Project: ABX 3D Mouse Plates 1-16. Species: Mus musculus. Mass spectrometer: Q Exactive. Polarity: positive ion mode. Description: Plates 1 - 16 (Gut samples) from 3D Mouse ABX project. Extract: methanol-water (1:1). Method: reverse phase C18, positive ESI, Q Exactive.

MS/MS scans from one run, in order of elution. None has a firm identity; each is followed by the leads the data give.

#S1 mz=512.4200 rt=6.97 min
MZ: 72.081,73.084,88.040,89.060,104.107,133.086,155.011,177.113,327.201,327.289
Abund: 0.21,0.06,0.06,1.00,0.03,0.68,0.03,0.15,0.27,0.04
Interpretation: By mass alone: 133.086 C6H13O3+, 89.060 C4H9O2+, 88.040 C3H6NO2+, 72.081 C4H10N+. Often a marker: 133.086 (polyethylene glycol unit), 89.060 (polyethylene glycol unit); isomers are possible.

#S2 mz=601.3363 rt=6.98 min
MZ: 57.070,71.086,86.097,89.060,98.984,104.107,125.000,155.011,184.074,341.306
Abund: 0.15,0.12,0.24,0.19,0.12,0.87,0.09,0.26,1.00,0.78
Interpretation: By mass alone: 104.107 C5H14NO+, 89.060 C4H9O2+, 86.097 C5H12N+, 71.086 C5H11+, 57.070 C4H9+. Often a marker: 104.107 (choline), 89.060 (polyethylene glycol unit); isomers are possible.

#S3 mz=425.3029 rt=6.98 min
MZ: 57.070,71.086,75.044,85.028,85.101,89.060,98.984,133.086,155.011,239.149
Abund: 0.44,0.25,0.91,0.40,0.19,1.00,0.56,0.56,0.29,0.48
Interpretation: Tentatively the lipid LPA O-18:0 (C21H45O6P, [M+H]+). Estimated probability 0.60.
Fragment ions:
  57.070 C4H9+
  71.086 C5H11+
  75.044 C3H7O2+
  85.028 C4H5O2+
  85.101 C6H13+
  98.984 H4O4P+
  155.011 C3H8O5P+
